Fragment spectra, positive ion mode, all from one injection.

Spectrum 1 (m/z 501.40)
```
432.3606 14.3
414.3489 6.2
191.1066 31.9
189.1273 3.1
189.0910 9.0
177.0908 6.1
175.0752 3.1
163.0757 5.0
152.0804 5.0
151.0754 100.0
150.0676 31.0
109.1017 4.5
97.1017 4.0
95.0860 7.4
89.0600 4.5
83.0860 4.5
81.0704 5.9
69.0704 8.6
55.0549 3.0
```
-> Low-mass fragments fit 95.0860 C7H11+, 81.0704 C6H9+, 69.0704 C5H9+. RT = 8.9 min

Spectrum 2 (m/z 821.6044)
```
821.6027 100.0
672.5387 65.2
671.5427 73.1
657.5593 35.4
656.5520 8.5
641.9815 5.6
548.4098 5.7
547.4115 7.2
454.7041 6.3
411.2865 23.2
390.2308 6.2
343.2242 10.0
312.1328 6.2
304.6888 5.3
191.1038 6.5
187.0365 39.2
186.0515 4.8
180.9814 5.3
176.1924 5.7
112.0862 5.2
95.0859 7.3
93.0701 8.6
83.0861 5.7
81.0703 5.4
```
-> Low-mass fragments fit 95.0859 C7H11+, 93.0701 C7H9+, 83.0861 C6H11+, 81.0703 C6H9+. RT = 10.7 min

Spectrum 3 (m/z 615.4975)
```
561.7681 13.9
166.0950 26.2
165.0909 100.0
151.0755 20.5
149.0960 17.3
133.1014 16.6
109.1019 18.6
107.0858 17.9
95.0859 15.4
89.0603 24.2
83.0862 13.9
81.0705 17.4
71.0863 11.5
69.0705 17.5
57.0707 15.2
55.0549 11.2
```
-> Low-mass fragments fit 149.0960 C10H13O+, 109.1019 C8H13+, 107.0858 C8H11+, 95.0859 C7H11+, 89.0603 C4H9O2+, 83.0862 C6H11+, 81.0705 C6H9+, 69.0705 C5H9+, 55.0549 C4H7+. RT = 10.6 min

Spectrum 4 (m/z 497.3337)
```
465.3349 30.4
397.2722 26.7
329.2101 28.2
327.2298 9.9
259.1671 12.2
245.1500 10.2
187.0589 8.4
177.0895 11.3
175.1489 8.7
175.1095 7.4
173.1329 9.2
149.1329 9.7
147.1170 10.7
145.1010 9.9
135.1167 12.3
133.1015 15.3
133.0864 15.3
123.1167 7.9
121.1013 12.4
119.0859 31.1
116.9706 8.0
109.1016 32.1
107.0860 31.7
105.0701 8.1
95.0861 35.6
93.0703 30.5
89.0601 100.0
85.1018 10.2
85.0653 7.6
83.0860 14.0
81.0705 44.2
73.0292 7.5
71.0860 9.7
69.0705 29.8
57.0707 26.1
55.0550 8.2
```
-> Low-mass fragments fit 173.1329 C13H17+, 149.1329 C11H17+, 147.1170 C11H15+, 145.1010 C11H13+, 123.1167 C9H15+, 119.0859 C9H11+, 109.1016 C8H13+, 107.0860 C8H11+, 105.0701 C8H9+, 95.0861 C7H11+, 93.0703 C7H9+, 89.0601 C4H9O2+, 85.1018 C6H13+, 85.0653 C5H9O+, 83.0860 C6H11+, 81.0705 C6H9+, 71.0860 C5H11+, 69.0705 C5H9+. RT = 8.3 min

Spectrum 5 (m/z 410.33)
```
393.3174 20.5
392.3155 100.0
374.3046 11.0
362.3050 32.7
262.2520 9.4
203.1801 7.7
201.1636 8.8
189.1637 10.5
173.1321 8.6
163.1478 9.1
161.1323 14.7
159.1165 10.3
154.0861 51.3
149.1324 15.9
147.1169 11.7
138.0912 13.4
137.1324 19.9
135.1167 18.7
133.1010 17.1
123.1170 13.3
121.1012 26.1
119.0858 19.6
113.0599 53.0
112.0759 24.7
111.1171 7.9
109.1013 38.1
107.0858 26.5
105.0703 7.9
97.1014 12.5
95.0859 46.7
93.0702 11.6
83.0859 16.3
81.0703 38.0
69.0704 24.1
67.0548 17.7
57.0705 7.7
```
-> Low-mass fragments fit 173.1321 C13H17+, 163.1478 C12H19+, 161.1323 C12H17+, 159.1165 C12H15+, 154.0861 C8H12NO2+, 149.1324 C11H17+, 147.1169 C11H15+, 138.0912 C8H12NO+, 137.1324 C10H17+, 123.1170 C9H15+, 119.0858 C9H11+, 113.0599 C6H9O2+, 112.0759 C6H10NO+, 111.1171 C8H15+, 109.1013 C8H13+, 107.0858 C8H11+, 105.0703 C8H9+, 97.1014 C7H13+, 95.0859 C7H11+, 93.0702 C7H9+, 83.0859 C6H11+, 81.0703 C6H9+, 69.0704 C5H9+, 67.0548 C5H7+, 57.0705 C4H9+. RT = 7.6 min

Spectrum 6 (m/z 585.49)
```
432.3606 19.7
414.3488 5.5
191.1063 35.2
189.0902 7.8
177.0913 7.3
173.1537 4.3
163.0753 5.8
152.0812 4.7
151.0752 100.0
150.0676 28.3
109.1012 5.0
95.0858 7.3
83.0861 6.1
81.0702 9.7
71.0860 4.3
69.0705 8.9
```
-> Low-mass fragments fit 95.0858 C7H11+, 83.0861 C6H11+, 81.0702 C6H9+, 69.0705 C5H9+. RT = 10.5 min

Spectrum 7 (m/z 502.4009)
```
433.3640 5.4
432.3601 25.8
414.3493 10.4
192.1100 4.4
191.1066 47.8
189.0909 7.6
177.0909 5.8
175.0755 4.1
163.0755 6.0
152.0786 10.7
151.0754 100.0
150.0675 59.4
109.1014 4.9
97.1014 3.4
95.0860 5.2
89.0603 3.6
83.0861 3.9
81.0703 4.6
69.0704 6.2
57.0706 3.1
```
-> Low-mass fragments fit 95.0860 C7H11+, 69.0704 C5H9+. RT = 8.9 min

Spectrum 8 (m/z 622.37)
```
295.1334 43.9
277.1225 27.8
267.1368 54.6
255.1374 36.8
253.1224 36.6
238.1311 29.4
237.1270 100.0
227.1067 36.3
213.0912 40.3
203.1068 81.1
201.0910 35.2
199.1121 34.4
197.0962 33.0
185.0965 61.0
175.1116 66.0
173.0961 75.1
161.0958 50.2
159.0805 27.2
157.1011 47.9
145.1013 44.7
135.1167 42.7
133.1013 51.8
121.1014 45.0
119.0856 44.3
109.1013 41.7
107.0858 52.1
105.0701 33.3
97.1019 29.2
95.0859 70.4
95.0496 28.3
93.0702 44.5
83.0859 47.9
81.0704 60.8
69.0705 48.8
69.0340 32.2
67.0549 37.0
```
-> Low-mass fragments fit 157.1011 C12H13+, 145.1013 C11H13+, 119.0856 C9H11+, 109.1013 C8H13+, 107.0858 C8H11+, 105.0701 C8H9+, 97.1019 C7H13+, 95.0859 C7H11+, 95.0496 C6H7O+, 93.0702 C7H9+, 83.0859 C6H11+, 81.0704 C6H9+, 69.0705 C5H9+, 69.0340 C4H5O+, 67.0549 C5H7+. RT = 7.1 min

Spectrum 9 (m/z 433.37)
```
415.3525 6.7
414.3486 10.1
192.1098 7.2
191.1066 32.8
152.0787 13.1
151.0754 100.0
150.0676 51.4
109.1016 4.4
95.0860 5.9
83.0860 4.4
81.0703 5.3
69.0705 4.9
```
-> Low-mass fragments fit 95.0860 C7H11+, 81.0703 C6H9+. RT = 8.0 min

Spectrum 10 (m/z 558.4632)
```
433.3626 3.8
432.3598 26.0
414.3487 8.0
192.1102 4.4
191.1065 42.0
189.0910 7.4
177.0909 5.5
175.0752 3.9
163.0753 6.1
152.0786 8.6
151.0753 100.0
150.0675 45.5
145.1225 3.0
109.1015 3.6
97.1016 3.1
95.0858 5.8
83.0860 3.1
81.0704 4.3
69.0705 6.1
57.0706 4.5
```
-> Low-mass fragments fit 95.0858 C7H11+, 69.0705 C5H9+. RT = 9.7 min

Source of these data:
Source: Euphorbiaceae
Mass spectrometer: Q-Exactive Plus
Study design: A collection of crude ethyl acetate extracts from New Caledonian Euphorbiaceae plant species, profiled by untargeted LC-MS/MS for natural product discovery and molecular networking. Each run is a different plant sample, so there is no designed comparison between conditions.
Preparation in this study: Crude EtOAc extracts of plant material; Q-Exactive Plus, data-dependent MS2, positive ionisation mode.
Material: plant crude extract
Extract: ethyl acetate
Setting: New Caledonia
Method: Q-Exactive Plus, ddMS2, positive mode
Data set: New Caledonian Euphorbiaceae part1
Repository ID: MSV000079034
